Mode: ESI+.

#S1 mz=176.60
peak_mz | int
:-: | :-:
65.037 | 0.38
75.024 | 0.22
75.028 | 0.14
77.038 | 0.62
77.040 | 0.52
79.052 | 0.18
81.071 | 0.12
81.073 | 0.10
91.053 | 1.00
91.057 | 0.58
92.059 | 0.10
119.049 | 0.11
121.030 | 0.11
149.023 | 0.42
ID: Unknown. It comes off at 0.0 min.

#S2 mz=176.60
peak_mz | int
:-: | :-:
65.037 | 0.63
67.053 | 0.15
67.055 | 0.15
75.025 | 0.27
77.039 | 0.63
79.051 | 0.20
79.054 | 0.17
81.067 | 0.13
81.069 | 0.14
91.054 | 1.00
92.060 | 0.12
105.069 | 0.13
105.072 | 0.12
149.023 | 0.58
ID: No confident match or formula. It comes off at 0.0 min.

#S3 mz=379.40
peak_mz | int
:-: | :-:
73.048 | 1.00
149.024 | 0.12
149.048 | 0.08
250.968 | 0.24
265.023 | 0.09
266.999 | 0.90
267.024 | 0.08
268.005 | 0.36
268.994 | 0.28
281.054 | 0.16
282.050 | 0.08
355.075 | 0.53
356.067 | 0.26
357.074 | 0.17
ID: Reads as siloxane background ion. This scan alone may not settle the call. (p = 0.93). It comes off at 0.1 min.

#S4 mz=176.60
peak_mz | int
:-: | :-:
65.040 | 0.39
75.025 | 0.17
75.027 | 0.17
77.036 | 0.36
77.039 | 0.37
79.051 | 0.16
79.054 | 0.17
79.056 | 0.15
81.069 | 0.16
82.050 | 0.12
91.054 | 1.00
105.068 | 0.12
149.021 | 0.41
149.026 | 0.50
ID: No annotation. It comes off at 0.1 min.

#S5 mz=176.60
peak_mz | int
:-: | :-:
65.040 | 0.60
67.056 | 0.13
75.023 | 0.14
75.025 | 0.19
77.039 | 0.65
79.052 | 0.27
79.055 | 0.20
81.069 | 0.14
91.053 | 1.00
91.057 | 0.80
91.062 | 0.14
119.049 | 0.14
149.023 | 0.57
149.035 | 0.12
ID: Unassigned. It comes off at 0.1 min.

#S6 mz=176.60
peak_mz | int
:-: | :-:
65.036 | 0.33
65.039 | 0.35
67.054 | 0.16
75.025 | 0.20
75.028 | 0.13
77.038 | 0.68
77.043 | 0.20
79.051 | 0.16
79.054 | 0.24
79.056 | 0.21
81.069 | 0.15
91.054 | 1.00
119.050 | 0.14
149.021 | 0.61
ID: Not annotated. It comes off at 0.1 min.

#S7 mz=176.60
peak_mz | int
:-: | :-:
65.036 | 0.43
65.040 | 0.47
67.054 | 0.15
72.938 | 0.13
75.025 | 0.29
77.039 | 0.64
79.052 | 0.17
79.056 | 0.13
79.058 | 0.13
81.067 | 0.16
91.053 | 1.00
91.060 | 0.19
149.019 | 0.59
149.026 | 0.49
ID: Unassigned. It comes off at 0.1 min.

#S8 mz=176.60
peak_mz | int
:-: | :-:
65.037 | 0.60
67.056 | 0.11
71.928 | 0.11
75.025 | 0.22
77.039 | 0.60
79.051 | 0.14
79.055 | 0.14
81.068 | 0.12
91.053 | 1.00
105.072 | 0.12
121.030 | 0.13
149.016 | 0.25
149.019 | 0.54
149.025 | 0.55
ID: Unassigned. It comes off at 0.1 min.

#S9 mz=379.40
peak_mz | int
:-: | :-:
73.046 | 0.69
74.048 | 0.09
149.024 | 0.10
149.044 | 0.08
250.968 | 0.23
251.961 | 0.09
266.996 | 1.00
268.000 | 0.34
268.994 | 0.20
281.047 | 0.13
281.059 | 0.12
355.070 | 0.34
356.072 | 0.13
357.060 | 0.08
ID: Reads as siloxane background ion. (p = 0.95). It comes off at 0.2 min.

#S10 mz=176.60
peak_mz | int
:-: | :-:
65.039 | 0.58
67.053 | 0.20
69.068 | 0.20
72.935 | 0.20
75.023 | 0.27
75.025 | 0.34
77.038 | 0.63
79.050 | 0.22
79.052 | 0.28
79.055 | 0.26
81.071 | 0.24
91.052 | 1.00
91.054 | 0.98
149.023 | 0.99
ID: No annotation. It comes off at 0.2 min.

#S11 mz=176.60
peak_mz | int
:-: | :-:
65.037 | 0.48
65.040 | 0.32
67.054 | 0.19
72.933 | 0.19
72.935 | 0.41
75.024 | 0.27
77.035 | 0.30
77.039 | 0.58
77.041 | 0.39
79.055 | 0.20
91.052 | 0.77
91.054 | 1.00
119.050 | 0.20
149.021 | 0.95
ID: No confident match or formula. It comes off at 0.2 min.

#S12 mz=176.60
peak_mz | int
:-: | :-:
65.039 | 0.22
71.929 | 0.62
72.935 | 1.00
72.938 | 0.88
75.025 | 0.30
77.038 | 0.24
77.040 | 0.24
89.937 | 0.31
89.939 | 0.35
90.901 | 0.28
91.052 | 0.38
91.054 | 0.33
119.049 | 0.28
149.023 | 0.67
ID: Not annotated. It comes off at 0.3 min.

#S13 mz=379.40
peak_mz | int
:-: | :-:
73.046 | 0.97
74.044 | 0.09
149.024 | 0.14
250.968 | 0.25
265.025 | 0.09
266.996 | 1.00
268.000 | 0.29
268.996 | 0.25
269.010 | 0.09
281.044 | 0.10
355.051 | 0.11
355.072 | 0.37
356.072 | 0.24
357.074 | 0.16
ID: Reads as siloxane background ion. This scan alone may not settle the call. (p = 0.93). It comes off at 0.3 min.

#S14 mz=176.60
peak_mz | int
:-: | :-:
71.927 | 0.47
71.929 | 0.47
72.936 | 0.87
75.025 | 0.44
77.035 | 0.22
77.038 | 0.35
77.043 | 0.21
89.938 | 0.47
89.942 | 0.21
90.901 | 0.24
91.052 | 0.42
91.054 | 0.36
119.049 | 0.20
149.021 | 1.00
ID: No annotation. It comes off at 0.3 min.

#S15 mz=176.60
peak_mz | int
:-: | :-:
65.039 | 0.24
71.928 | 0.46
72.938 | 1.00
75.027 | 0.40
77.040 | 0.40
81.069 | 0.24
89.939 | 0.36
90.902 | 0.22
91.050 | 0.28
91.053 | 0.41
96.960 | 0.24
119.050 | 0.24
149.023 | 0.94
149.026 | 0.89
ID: No confident match or formula. It comes off at 0.3 min.

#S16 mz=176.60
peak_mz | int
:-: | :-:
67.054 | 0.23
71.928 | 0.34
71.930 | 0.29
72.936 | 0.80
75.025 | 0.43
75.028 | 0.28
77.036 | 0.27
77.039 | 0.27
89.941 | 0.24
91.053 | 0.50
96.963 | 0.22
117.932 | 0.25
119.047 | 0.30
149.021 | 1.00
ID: Unassigned. It comes off at 0.3 min.

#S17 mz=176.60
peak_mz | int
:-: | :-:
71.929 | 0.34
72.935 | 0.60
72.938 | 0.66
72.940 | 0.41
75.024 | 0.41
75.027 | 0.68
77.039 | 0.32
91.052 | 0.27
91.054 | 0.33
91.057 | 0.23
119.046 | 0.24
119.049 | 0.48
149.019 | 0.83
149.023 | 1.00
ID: No confident match or formula. It comes off at 0.4 min.

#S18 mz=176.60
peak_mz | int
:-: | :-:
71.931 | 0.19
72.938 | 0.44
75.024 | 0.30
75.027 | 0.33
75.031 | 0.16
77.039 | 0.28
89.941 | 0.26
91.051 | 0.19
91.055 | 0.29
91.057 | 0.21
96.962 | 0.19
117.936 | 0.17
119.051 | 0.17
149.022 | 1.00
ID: No confident match or formula. It comes off at 0.4 min.

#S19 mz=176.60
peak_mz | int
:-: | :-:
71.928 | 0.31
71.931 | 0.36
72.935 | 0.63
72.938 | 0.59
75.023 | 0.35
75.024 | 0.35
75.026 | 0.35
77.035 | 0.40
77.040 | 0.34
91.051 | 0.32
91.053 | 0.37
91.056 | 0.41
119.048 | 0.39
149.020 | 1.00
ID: Not annotated. It comes off at 0.5 min.

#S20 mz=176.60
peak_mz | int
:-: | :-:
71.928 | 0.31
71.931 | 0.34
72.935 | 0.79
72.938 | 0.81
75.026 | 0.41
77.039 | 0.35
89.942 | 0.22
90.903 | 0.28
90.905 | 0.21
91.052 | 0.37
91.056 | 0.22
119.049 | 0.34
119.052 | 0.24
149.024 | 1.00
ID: No confident match or formula. It comes off at 0.5 min.

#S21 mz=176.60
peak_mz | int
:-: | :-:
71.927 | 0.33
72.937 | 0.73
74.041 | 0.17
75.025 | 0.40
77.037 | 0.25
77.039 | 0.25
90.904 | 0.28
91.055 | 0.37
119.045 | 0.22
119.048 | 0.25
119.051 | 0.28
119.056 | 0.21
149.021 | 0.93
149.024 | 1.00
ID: No annotation. It comes off at 0.5 min.

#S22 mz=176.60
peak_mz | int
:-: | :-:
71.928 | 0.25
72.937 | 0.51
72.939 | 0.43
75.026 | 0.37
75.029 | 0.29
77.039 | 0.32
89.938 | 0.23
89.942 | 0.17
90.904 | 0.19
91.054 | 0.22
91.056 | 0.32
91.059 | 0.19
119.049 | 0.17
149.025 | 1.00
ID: No annotation. It comes off at 0.5 min.

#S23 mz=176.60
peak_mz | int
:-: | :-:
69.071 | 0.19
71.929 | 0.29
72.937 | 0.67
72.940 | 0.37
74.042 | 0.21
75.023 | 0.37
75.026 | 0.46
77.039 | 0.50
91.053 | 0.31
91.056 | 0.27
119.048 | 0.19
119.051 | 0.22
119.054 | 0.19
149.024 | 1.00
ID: Unassigned. It comes off at 0.5 min.

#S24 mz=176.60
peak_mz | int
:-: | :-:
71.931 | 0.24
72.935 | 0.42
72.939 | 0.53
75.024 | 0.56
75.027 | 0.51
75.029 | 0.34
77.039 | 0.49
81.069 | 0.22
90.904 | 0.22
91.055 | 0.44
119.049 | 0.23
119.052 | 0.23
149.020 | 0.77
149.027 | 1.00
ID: No confident match or formula. It comes off at 0.6 min.

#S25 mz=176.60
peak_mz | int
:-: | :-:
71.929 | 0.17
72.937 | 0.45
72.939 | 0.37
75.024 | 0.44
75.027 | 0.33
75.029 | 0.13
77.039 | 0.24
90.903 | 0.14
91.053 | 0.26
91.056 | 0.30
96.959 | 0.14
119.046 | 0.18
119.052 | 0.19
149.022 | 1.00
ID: Unassigned. It comes off at 0.6 min.

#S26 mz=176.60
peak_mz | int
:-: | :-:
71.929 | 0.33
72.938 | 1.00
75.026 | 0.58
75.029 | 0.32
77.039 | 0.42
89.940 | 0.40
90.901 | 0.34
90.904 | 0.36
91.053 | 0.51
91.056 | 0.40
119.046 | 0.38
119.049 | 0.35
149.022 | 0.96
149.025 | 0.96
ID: No confident match or formula. It comes off at 0.6 min.

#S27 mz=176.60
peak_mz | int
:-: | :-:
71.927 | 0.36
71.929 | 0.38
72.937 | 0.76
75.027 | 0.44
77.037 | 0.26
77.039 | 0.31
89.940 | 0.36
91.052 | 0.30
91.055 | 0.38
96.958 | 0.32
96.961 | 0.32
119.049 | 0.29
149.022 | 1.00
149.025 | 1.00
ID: Unknown. It comes off at 0.6 min.

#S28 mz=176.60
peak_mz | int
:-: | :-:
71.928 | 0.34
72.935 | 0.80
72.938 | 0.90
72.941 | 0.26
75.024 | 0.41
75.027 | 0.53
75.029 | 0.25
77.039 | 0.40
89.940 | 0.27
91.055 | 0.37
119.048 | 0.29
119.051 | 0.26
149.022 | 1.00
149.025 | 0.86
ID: Not annotated. It comes off at 0.7 min.

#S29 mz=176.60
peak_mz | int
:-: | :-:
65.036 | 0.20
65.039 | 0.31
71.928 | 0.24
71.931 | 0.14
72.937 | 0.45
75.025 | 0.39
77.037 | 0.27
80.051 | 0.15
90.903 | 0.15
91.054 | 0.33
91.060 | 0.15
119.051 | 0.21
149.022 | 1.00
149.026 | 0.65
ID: No confident match or formula. It comes off at 0.7 min.

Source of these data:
Source given for the study: Water
Sample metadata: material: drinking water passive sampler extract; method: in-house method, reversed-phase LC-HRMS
